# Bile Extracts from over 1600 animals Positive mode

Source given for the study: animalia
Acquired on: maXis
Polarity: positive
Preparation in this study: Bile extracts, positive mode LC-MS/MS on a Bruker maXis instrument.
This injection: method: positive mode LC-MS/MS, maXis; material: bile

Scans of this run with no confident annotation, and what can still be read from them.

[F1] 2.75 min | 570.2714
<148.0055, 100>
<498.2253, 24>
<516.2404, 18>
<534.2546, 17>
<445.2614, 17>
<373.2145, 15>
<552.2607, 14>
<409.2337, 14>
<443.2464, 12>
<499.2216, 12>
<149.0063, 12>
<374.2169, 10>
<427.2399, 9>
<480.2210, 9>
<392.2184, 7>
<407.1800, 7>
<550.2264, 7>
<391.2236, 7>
Best ion formula, uncertain: C26H45NNaO9S+.
Annotated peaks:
148.0055 C4H6NO3S+
552.2607 C26H43NNaO8S+ (loss of H2O)

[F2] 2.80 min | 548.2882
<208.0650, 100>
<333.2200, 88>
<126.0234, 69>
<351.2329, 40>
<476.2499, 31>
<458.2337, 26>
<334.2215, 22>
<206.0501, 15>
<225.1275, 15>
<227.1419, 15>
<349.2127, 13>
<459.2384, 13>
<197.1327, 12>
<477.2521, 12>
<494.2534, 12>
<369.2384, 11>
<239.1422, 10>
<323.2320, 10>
Ion C26H46NO9S+, likely [M+H]+ of C26H45NO9S; structure open. Likely class: Steroids and steroid derivatives.
Annotated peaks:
197.1327 C15H17+
208.0650 C7H14NO4S+
225.1275 C16H17O+
227.1419 C16H19O+
239.1422 C17H19O+
333.2200 C24H29O+
458.2337 C26H36NO4S+ (loss of H10O5)
459.2384 C23H39O7S+ (loss of C3H7NO2)
476.2499 C26H38NO5S+ (loss of H8O4)

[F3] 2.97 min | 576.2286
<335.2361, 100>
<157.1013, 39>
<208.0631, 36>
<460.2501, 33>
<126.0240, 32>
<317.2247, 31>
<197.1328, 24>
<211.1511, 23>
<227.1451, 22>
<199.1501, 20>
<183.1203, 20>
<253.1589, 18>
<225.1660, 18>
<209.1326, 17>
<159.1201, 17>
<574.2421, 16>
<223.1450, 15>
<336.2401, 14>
Best ion formula, uncertain: C26H42NO9S2+. Likely class: Steroids and steroid derivatives.
Annotated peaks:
157.1013 C12H13+
159.1201 C9H19S+
183.1203 C11H19S+
197.1328 C15H17+
199.1501 C12H23S+
208.0631 C7H14NO4S+
209.1326 C16H17+
211.1511 C13H23S+
225.1660 C14H25S+
227.1451 C13H23OS+
253.1589 C18H21O+
317.2247 C24H29+
335.2361 C24H31O+
Candidates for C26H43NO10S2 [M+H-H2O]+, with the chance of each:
CC(CCC(=O)NCCS(=O)(=O)O)C1C=CC2C3C(O)CC4CC(OS(=O)(=O)O)CCC4(C)C3CC(O)C12C (in silico), p=17%
none of these, p=83%

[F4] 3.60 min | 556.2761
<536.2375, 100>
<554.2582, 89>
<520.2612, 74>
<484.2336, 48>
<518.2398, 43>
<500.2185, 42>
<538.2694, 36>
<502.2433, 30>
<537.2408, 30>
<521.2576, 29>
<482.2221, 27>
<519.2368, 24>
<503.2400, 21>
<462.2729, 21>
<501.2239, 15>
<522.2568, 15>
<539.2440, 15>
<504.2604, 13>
Losses from the precursor: H2O to 538.2694, 3 H2O to 502.2433.

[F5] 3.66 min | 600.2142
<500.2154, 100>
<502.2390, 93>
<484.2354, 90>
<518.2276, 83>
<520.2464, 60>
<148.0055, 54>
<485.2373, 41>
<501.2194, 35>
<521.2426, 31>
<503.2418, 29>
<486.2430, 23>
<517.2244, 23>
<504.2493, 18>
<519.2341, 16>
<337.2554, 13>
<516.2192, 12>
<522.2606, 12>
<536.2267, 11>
Losses from the precursor: HPO3 to 520.2464, H3PO4 to 502.2390.

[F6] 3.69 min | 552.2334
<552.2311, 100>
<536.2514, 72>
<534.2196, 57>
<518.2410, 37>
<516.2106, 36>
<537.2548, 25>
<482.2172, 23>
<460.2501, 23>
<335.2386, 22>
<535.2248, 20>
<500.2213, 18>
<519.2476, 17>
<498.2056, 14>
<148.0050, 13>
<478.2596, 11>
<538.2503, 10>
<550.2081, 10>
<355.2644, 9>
Losses from the precursor: 2 H2O to 516.2106, 3 H2O to 498.2056.

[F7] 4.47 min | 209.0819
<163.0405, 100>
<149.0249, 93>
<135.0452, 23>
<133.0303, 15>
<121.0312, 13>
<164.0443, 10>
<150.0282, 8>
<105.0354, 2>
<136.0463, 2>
Best ion formula, uncertain: C11H13O4+. A better scan would help confirm this.

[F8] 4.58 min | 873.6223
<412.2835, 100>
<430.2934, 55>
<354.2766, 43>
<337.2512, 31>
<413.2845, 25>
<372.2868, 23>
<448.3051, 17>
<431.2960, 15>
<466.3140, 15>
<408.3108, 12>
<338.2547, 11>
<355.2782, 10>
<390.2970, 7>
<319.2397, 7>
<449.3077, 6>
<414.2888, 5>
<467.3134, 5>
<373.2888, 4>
Ion C50H85N2O10+, likely [M+NH4]+ of C50H81NO10; structure open.
Annotated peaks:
408.3108 C24H42NO4+
412.2835 C26H38NO3+
430.2934 C26H40NO4+
448.3051 C26H42NO5+
Candidates, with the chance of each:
CC(CCC(=O)NCC(=O)OC1CCC2(C)C(C1)CC(O)C1C2CC(O)C2(C)C(C(C)CCC(=O)O)CCC12)C1CCC2C3C(O)CC4CC(O)CCC4(C)C3CC(O)C12C as [M+NH4]+, p=20%
CC(CCC(=O)NC(O)C(O)NC(=O)CCC(C)C1CCC2C3C(O)CC4CC(O)CCC4(C)C3CC(O)C12C)C1CCC2C3C(O)CC4CC(O)CCC4(C)C3CC(O)C12C as [M+H]+ (in silico), p=6%
CC(CCC(=O)OC1CCC2(C)C(C1)CC(O)C1C2CC(O)C2(C)C(C(C)CCC(=O)NCC(=O)O)CCC12)C1CCC2C3C(O)CC4CC(O)CCC4(C)C3CC(O)C12C as [M+NH4]+, p=5%
none of these, p=69%

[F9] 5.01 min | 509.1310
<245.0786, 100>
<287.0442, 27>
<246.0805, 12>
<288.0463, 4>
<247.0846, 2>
Formula candidates: C22H26N2O10P+, score 0.10.

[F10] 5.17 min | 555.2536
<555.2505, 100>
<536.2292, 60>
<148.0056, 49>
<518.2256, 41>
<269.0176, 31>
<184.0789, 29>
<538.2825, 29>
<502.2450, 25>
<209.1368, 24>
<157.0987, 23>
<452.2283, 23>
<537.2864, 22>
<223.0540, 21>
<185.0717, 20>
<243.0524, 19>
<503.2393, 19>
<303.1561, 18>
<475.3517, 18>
Best ion formula, uncertain: C26H44KO10+. This ion alone may not settle the call.

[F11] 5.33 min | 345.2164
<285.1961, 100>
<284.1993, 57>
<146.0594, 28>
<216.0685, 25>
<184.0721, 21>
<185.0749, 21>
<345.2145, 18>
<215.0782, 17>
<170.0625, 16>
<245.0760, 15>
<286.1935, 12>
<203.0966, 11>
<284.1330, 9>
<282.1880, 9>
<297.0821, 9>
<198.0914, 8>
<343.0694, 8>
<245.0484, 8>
Best ion formula, uncertain: C20H29N2O3+.
Annotated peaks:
146.0594 C9H8NO+
198.0914 C13H12NO+
284.1993 C19H26NO+ (loss of CH3NO2)
285.1961 C18H25N2O+ (loss of C2H4O2)
345.2145 C20H29N2O3+ precursor

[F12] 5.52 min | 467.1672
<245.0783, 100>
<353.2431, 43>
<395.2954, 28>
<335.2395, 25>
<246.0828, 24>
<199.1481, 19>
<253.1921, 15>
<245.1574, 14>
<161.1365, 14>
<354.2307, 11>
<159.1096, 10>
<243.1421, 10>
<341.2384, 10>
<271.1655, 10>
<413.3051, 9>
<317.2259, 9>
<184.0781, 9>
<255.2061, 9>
Best ion formula, uncertain: C24H28NaO8+. Some main peaks are unassigned, so the spectrum may be mixed.

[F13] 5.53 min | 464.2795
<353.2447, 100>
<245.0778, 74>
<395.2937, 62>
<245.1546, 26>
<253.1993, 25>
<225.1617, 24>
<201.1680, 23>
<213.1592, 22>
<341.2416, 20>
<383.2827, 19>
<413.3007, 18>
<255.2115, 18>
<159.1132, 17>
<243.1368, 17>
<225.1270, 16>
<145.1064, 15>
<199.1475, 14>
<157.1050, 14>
Best ion formula, uncertain: C26H42NO4S+. A better scan would help confirm this.
Annotated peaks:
157.1050 C9H17S+
199.1475 C15H19+
201.1680 C12H25S+
225.1270 C16H17O+
225.1617 C17H21+
243.1368 C16H19O2+
245.1546 C16H21O2+
253.1993 C16H29S+
255.2115 C19H27+
353.2447 C24H33O2+

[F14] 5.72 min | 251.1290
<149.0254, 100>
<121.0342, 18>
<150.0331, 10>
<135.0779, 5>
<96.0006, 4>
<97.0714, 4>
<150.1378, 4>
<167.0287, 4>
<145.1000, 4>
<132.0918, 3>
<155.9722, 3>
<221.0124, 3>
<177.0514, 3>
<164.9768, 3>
Formula candidates: C15H15N4+, score 0.34.

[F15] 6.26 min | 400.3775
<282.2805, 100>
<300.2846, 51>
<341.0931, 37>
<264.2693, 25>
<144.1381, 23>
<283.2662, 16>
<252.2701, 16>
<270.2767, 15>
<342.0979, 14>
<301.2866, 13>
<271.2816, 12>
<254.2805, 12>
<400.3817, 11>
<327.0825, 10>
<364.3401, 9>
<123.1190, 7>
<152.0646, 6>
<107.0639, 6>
Best ion formula, uncertain: C24H50NO3+.

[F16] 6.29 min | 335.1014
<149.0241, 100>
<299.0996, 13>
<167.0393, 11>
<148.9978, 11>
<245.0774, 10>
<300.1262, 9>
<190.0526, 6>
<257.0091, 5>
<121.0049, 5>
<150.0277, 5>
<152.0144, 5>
Ion C16H21ClNaO4+, likely [M+Na]+ of C16H21ClO4; structure open. Likely class: Benzene and substituted derivatives.
Annotated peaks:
148.9978 C3H7ClNaO3+
149.0241 C8H5O3+
245.0774 C12H14NaO4+ (loss of C4H7Cl)
Candidates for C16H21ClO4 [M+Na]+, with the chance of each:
1-O-butyl 2-O-(1-chlorobutyl) benzene-1,2-dicarboxylate, CCCCOC(=O)c1ccccc1C(=O)OC(Cl)CCC, p=7%
1-O-butyl 2-O-(4-chlorobutyl) benzene-1,2-dicarboxylate, CCCCOC(=O)c1ccccc1C(=O)OCCCCCl, p=6%
none of these, p=87%

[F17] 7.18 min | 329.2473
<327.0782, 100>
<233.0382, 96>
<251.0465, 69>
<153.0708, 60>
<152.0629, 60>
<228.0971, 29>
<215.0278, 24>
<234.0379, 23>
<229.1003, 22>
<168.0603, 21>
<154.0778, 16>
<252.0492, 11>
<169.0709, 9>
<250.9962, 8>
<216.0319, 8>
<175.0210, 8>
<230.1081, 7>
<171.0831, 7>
Best ion formula, uncertain: C22H33O2+. A better scan would help confirm this. Some main peaks are unassigned, so the spectrum may be mixed.

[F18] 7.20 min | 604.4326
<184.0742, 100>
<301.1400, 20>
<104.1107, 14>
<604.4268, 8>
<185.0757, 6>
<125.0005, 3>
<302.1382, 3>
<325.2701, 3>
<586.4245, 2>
Ion C32H63NO7P+, likely [M+H]+ of C32H62NO7P; structure open. Likely class: Glycerophospholipids.
Annotated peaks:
301.1400 C11H26O7P+
604.4268 C32H63NO7P+ precursor

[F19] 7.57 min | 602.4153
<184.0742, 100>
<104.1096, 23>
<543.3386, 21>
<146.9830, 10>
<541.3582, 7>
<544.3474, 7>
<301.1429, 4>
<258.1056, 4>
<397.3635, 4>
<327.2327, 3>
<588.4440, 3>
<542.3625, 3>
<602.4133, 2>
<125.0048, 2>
A weak lead: LPC 24:3, C32H60NO7P, [M+H]+.
Annotated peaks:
146.9830 C4H4O4P+
602.4133 C32H61NO7P+ precursor

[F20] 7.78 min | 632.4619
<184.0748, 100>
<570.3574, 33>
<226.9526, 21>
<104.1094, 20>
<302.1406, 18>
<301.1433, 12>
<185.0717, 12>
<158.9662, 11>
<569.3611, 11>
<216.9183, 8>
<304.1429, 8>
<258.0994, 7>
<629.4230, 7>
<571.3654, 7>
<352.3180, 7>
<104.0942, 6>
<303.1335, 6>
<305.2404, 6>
Likely the lipid PC O-26:2 (C34H66NO7P, [M+H]+).
Annotated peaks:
303.1335 C14H24O5P+
352.3180 C22H42NO2+

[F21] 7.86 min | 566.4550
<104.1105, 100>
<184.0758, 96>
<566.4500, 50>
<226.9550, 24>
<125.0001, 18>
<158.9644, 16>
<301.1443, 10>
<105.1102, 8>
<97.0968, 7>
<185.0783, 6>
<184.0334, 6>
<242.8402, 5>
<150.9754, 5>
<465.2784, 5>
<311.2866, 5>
Best ion formula, uncertain: C30H65NO6P+. A better scan would help confirm this.

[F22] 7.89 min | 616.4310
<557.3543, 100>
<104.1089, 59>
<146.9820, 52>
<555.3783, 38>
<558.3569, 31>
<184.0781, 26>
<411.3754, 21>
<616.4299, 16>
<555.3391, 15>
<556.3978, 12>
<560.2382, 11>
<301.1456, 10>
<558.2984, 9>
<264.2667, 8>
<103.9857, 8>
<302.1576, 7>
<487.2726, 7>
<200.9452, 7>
Best ion formula, uncertain: C31H64NNaO7P+. Likely class: Glycerophospholipids.
Annotated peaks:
146.9820 C2H5NaO4P+
555.3783 C29H57NaO6P+ (loss of C2H7NO)
557.3543 C28H55NaO7P+ (loss of C3H9N)
616.4299 C31H64NNaO7P+ precursor

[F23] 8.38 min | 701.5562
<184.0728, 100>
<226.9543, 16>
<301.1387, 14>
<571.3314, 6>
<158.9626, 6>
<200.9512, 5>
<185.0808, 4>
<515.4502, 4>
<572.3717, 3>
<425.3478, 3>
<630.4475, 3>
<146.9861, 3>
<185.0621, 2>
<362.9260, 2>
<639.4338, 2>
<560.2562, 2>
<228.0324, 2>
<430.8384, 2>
Likely the lipid SM 34:2;O2 (C39H77N2O6P, [M+H]+).
Annotated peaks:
184.0728 C5H15NO4P+

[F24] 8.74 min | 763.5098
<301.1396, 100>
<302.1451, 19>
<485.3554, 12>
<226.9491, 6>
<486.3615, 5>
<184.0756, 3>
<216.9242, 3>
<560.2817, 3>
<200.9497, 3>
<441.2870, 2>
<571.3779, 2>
Best ion formula, uncertain: C43H73NO8P+. What was isolated is the M+1 isotope of that ion.

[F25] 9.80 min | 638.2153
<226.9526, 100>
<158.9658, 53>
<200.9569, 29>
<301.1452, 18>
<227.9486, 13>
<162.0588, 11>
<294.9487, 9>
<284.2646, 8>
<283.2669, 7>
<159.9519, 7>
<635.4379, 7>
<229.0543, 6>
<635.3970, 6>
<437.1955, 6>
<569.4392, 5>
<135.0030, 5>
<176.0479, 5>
Best ion formula, uncertain: C30H30F6N5O4+. This ion alone may not settle the call. Some main peaks are unassigned, so the spectrum may be mixed.

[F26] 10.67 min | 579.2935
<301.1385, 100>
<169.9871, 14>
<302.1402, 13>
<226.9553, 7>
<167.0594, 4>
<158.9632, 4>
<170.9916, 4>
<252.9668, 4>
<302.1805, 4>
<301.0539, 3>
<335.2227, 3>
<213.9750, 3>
Best ion formula, uncertain: C32H44NaO8+. A better scan would help confirm this.
Annotated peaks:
301.1385 C16H22NaO4+

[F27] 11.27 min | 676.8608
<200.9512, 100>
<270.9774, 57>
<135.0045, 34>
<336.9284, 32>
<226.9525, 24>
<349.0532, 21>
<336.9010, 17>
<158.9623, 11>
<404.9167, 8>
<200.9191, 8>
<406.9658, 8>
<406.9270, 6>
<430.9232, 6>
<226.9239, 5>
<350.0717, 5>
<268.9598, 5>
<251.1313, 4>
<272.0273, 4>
Likely inorganic or metal-containing ion.
